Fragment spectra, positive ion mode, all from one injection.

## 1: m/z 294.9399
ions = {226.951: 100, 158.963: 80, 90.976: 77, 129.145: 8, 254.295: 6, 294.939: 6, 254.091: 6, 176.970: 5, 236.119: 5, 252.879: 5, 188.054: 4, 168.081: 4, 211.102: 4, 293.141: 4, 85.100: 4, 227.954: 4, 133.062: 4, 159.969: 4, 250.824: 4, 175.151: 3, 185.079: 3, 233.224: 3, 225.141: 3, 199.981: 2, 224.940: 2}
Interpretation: Reads as salt cluster ion (C4O4F6Na3+). RT 14.2 min.

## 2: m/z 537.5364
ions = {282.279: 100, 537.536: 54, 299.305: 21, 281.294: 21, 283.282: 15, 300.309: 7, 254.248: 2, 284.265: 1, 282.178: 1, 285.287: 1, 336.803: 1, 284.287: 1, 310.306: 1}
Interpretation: [M+H]+ of C34H68N2O2; a weak lead is N-[2-(hexadecanoylamino)ethyl]hexadecanamide, CCCCCCCCCCCCCCCC(=O)NCCNC(=O)CCCCCCCCCCCCCCC or something close to it. Likely class: Fatty Acyls. RT 14.3 min.
Peak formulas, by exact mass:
281.294: C18H37N2+
282.279: C18H36NO+
299.305: C18H39N2O+
537.536: precursor
Structure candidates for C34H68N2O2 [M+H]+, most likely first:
68% N-[2-(hexadecanoylamino)ethyl]hexadecanamide, CCCCCCCCCCCCCCCC(=O)NCCNC(=O)CCCCCCCCCCCCCCC
32% something else

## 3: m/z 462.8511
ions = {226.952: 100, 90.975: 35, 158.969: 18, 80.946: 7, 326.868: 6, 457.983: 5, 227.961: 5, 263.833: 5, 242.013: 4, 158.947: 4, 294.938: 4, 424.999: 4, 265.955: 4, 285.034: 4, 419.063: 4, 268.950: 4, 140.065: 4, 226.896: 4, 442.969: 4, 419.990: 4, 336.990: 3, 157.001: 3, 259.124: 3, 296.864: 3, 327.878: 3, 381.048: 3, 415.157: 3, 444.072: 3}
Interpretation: Reads as inorganic or metal-containing ion. This scan alone may not settle the call. RT 14.3 min.

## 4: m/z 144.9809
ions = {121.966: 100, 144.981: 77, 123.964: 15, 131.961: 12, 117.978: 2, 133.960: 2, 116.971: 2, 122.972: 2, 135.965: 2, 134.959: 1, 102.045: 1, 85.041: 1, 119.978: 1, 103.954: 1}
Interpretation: Reads as inorganic or metal-containing ion. RT 14.3 min.

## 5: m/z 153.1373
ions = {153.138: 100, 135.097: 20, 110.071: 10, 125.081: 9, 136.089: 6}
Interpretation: Ion formula probably C9H17N2+. This scan alone may not settle the call. RT 14.3 min.

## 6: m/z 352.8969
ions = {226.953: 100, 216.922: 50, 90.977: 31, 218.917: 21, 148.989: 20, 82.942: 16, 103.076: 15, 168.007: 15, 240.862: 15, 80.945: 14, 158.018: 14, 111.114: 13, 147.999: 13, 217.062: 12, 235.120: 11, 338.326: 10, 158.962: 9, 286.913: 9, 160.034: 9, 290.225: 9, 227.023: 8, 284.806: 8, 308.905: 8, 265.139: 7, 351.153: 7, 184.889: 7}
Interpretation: Reads as inorganic or metal-containing ion. This scan alone may not settle the call. RT 14.4 min.

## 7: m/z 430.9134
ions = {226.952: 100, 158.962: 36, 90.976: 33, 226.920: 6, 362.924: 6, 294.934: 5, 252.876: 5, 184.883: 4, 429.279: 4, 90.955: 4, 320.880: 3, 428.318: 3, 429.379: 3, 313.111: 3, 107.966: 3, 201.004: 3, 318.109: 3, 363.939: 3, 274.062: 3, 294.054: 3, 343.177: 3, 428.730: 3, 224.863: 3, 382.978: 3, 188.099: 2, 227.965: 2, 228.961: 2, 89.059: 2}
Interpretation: Reads as inorganic or metal-containing ion. RT 14.5 min.

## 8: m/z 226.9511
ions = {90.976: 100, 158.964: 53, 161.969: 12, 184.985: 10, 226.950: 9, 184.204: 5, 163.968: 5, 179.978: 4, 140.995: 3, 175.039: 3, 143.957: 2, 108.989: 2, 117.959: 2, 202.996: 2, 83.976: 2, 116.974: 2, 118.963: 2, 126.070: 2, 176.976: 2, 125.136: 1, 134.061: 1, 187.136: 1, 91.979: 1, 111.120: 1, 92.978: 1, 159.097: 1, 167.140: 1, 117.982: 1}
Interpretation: Reads as inorganic or metal-containing ion. RT 14.5 min.

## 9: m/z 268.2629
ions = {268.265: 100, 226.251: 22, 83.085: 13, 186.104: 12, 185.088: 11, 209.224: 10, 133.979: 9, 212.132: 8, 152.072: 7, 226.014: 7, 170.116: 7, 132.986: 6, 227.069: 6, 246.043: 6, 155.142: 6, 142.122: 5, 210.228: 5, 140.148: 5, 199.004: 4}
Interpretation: Ion formula probably C17H34NO+. This scan alone may not settle the call. RT 14.5 min.

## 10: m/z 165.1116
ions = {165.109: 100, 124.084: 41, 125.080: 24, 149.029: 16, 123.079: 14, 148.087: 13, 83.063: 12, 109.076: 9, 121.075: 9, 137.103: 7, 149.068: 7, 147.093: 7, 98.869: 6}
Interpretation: Ion formula probably C6H14N4Na+. This spectrum alone may not be enough to confirm it. RT 14.5 min.
Peak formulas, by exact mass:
109.076: C6H9N2+ (loss of H5N2Na)
121.075: C5H10N2Na+ (loss of CH4N2)
124.084: C4H11N3Na+ (loss of C2H3N)
165.109: precursor

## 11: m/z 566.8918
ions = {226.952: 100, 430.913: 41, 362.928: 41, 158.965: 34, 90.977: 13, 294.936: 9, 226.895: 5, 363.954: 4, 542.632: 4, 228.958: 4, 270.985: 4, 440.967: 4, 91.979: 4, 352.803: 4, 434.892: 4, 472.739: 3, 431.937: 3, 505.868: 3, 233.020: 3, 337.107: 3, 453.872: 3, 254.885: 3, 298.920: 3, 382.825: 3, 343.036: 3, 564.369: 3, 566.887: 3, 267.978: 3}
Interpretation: Reads as inorganic or metal-containing ion. RT 14.6 min.

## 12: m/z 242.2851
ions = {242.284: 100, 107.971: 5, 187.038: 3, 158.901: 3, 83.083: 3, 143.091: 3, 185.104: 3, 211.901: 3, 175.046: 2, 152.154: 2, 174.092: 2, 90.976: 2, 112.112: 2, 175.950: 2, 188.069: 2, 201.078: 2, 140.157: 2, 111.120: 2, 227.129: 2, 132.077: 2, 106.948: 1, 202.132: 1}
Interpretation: Ion formula probably C16H36N+. This scan alone may not settle the call. RT 14.6 min.

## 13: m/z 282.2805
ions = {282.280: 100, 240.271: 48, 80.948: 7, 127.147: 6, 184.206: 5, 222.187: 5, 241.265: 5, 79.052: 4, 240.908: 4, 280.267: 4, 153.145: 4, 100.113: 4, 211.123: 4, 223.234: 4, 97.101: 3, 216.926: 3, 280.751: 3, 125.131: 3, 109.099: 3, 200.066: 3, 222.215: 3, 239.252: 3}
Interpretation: Composition C18H36NO+; not identified further. This scan alone may not settle the call. RT 14.6 min.

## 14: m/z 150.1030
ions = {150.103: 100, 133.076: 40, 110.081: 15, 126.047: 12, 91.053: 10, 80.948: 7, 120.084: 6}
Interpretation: Ion C8H12N3+, likely [M+H]+ of C8H11N3; structure open. This scan alone may not settle the call. RT 14.6 min.
Peak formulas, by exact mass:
91.053: C7H7+ (loss of CH5N3)
133.076: C8H9N2+ (loss of NH3)
150.103: precursor

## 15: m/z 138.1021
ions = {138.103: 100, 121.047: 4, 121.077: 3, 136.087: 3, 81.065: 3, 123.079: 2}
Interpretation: Ion C7H12N3+, likely [M+H]+ of C7H11N3; structure open. RT 14.6 min.

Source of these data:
Sample origin: Citrus sinensis
Instrument: maXis 4G
Preparation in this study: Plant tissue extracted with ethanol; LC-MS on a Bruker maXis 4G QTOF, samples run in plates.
Genotype: rootstock: Swingle
Material: Roots
Strain: Valencia
Hlb disease rating: 5
Health: Sick
Dataset: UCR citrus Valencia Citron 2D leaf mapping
